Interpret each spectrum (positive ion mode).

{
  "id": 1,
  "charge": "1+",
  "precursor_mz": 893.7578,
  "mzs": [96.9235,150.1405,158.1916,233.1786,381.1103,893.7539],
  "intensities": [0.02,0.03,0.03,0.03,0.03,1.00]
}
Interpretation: The ion is C56H102NaO6+. This scan alone may not settle the call. tR 12.8 min. Collision energy 35.

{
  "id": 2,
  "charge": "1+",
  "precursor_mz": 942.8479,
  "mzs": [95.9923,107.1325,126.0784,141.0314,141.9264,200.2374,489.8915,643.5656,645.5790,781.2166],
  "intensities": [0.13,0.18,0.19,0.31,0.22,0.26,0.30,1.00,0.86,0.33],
  "assignment": ["","","","","","C13H30N+","","C42H75O4+","C42H77O4+",""]
}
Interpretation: Best ion formula, uncertain: C60H112NO6+. Likely class: Glycerolipids. tR 12.8 min. Collision energy 35.

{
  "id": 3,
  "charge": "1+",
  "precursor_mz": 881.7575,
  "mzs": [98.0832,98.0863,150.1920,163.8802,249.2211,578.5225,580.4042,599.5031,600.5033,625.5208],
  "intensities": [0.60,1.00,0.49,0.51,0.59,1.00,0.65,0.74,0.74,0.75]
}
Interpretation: The ion is C55H102NaO6+. Another ion of the same compound would help confirm this. tR 12.8 min. Collision energy 35.

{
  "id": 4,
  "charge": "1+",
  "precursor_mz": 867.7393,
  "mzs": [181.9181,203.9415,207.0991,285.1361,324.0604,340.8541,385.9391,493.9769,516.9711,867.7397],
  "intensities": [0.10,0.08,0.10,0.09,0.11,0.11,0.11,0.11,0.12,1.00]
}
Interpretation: Best ion formula, uncertain: C54H100NaO6+. This scan alone may not settle the call. tR 12.8 min. Collision energy 35.

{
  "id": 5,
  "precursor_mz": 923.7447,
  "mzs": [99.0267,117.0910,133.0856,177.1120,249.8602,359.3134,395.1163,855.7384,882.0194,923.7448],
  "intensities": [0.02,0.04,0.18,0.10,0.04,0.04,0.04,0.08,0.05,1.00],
  "assignment": ["","C6H13O2+","","","","","","","","C57H104KO6+ (precursor)"]
}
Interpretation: Best ion formula, uncertain: C57H104KO6+. tR 12.8 min. Collision energy 35.

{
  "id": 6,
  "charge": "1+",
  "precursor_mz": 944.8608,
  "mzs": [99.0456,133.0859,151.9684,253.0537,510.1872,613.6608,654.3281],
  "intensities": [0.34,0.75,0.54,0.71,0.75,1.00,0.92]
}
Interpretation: The ion is C60H114NO6+. This scan alone may not settle the call. tR 12.8 min. Collision energy 35.

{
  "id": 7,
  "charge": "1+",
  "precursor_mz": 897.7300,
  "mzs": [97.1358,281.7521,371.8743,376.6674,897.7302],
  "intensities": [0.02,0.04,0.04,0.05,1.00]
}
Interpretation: The ion is C55H102KO6+. Another ion of the same compound would help confirm this. tR 12.8 min. Collision energy 35.

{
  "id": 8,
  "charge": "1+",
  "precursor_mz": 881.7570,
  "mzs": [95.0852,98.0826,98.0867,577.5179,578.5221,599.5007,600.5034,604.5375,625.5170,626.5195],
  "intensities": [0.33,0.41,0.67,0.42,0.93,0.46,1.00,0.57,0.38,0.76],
  "assignment": ["C7H11+","","","","","","","","C39H70NaO4+",""]
}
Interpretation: Best ion formula, uncertain: C55H102NaO6+. Likely class: Glycerolipids. tR 12.9 min. Collision energy 35.

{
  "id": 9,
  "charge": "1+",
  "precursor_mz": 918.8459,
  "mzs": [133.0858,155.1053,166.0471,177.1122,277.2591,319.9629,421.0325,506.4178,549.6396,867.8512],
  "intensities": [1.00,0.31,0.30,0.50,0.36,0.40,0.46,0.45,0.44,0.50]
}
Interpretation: Best ion formula, uncertain: C58H112NO6+. This scan alone may not settle the call. tR 12.9 min. Collision energy 35.

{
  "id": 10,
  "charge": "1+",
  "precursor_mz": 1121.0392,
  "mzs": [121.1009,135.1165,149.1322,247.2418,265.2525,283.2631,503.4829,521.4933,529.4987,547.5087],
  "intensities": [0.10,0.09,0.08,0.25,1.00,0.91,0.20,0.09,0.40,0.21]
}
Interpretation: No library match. No confident formula. Small ions: 149.1322 C11H17+, 135.1165 C10H15+, 121.1009 C9H13+. tR 12.9 min. Collision energy 35.

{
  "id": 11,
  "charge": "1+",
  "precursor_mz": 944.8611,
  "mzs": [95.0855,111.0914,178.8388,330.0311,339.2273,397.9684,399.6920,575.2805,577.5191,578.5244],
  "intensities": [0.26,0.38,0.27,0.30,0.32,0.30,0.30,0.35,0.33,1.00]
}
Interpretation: The ion is C60H114NO6+. This scan alone may not settle the call. tR 12.9 min. Collision energy 35.

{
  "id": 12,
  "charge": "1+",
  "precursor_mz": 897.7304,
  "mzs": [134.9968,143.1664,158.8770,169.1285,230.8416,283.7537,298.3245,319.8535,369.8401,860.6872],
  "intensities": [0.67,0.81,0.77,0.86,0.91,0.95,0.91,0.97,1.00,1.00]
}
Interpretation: The ion is C55H102KO6+. Another ion of the same compound would help confirm this. Much of the strong signal is not assigned to this ion. tR 12.9 min. Collision energy 35.

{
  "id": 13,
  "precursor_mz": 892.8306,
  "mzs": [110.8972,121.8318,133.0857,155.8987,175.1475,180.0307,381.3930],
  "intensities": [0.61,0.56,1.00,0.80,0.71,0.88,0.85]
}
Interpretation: The ion is C56H110NO6+. This scan alone may not settle the call. tR 12.9 min. Collision energy 35.

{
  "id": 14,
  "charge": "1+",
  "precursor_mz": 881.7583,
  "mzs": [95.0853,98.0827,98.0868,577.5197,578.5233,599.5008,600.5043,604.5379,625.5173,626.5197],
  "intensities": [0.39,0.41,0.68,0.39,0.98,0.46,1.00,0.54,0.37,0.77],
  "assignment": ["C7H11+","","","C37H69O4+","","","","","C39H70NaO4+",""]
}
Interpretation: Best ion formula, uncertain: C55H102NaO6+. Likely class: Glycerolipids. tR 12.9 min. Collision energy 35.

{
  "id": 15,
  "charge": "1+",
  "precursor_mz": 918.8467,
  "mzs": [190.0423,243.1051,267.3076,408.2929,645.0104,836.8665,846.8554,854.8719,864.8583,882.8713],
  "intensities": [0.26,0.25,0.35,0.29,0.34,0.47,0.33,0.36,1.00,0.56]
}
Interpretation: Best ion formula, uncertain: C58H112NO6+. tR 12.9 min. Collision energy 35.

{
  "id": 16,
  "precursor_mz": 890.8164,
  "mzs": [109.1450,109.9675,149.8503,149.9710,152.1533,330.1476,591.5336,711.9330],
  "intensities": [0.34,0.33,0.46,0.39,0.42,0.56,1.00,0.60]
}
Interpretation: Ion C56H108NO6+, likely [M+NH4]+ of C56H104O6; structure open. Much of the strong signal is not assigned to this ion. tR 12.9 min. Collision energy 35.

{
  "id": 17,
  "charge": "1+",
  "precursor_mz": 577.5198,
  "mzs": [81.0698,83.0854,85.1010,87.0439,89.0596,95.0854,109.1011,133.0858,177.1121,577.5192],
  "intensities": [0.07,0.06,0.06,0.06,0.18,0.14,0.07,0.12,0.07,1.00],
  "assignment": ["C6H9+","C6H11+","C6H13+","C4H7O2+","","C7H11+","C8H13+","","","C37H69O4+ (precursor)"]
}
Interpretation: Ion C37H69O4+, likely [M+H-H2O]+ of C37H70O5; structure open. Likely class: Glycerolipids. tR 12.9 min. Collision energy 35.

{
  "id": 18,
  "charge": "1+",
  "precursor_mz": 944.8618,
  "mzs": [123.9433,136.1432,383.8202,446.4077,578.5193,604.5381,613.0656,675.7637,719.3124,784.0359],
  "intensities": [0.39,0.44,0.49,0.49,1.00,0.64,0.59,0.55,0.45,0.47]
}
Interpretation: Best ion formula, uncertain: C60H114NO6+. This scan alone may not settle the call. tR 12.9 min. Collision energy 35.

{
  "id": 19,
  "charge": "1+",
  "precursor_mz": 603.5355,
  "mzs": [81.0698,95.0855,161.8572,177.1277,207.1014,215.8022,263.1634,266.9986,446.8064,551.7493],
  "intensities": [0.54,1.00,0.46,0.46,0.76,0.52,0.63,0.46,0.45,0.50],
  "assignment": ["C6H9+","C7H11+","","C12H17O+","C12H15O3+","","C16H23O3+","","",""]
}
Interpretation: Best ion formula, uncertain: C39H71O4+. tR 12.9 min. Collision energy 35.

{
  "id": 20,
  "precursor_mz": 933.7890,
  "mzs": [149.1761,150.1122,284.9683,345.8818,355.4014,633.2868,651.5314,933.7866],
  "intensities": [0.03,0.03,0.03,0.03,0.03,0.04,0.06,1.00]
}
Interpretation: The ion is C59H106NaO6+. Another ion of the same compound would help confirm this. The spectrum may be mixed. tR 13.0 min. Collision energy 35.

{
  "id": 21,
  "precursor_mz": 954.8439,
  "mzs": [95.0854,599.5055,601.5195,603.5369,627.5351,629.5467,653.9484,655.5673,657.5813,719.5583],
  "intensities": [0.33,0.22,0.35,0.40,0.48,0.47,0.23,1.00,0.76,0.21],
  "assignment": ["C7H11+","","C39H69O4+","","C41H71O4+","","","C43H75O4+","C43H77O4+",""]
}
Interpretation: Best ion formula, uncertain: C61H112NO6+. tR 13.0 min. Collision energy 35.

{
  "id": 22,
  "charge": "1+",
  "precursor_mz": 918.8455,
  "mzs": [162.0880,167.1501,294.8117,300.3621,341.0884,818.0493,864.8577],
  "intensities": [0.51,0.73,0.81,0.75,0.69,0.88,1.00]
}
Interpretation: The ion is C58H112NO6+. This scan alone may not settle the call. Much of the strong signal is not assigned to this ion. tR 13.0 min. Collision energy 35.

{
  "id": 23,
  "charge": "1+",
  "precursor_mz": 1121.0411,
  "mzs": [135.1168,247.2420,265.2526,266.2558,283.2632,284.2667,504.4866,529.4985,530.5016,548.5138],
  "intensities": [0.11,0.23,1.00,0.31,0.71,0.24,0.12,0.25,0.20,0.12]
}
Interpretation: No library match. No confident formula. Small ions: 135.1168 C10H15+. tR 13.0 min. Collision energy 35.

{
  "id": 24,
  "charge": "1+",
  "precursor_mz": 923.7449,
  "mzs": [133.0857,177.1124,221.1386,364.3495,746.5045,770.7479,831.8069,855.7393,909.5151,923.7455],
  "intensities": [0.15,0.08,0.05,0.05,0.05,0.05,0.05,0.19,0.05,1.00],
  "assignment": ["","","","","","C52H98O3+•","","C55H99O6+ loss of C2H5K","","C57H104KO6+ (precursor)"]
}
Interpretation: Best ion formula, uncertain: C57H104KO6+. The spectrum may be mixed. tR 13.0 min. Collision energy 35.

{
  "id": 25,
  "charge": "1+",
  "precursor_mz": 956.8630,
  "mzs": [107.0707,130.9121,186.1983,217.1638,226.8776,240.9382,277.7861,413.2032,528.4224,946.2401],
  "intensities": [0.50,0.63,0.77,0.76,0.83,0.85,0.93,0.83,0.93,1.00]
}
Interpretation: Best ion formula, uncertain: C61H114NO6+. Much of the strong signal is not assigned to this ion. tR 13.0 min. Collision energy 35.

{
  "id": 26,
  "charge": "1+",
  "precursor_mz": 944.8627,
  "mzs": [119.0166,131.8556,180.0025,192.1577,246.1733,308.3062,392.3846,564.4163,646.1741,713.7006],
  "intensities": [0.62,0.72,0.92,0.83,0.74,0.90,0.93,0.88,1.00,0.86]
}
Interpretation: Best ion formula, uncertain: C60H114NO6+. Much of the strong signal is not assigned to this ion. tR 13.0 min. Collision energy 35.

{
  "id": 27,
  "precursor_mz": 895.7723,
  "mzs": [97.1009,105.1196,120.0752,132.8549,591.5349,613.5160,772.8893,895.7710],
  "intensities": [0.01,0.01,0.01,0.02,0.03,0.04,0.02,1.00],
  "assignment": ["C7H13+","","","","C38H71O4+","","","C56H104NaO6+ (precursor)"]
}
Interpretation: Ion C56H104NaO6+, likely [M+Na]+ of C56H104O6; structure open. Likely class: Glycerolipids. This scan alone may not settle the call. tR 13.0 min. Collision energy 35.

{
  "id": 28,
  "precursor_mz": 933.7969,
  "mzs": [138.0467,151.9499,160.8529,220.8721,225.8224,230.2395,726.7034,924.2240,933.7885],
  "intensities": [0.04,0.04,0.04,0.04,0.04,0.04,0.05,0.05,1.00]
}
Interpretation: Best ion formula, uncertain: C57H106NO8+. The selected precursor is its M+1 isotope peak. The spectrum may be mixed. tR 13.0 min. Collision energy 35.

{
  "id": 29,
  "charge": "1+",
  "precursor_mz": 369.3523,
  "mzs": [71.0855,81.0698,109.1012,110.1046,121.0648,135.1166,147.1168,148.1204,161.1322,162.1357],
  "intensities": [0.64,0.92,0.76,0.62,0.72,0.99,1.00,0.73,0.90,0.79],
  "assignment": ["C5H11+","C6H9+","C8H13+","","","C10H15+","C11H15+","","C12H17+",""]
}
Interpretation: Best ion formula, uncertain: C27H45+. Likely class: Steroids and steroid derivatives. Possibly formed in the source. tR 13.0 min. Collision energy 35.

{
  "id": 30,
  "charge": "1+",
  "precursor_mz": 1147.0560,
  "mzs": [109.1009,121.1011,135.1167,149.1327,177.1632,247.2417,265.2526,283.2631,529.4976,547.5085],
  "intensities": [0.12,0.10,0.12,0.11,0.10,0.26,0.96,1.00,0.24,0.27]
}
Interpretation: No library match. No confident formula. Small ions: 149.1327 C11H17+, 135.1167 C10H15+, 121.1011 C9H13+, 109.1009 C8H13+. tR 13.0 min. Collision energy 35.

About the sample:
Sample origin: Homo sapiens
Acquired on: Obitrap ID-X Tribrid
Decomposition stage: Skeletonised
Time: 834 days post-mortem
Clinical group: deceased body donor
Material: tibial bone
Method: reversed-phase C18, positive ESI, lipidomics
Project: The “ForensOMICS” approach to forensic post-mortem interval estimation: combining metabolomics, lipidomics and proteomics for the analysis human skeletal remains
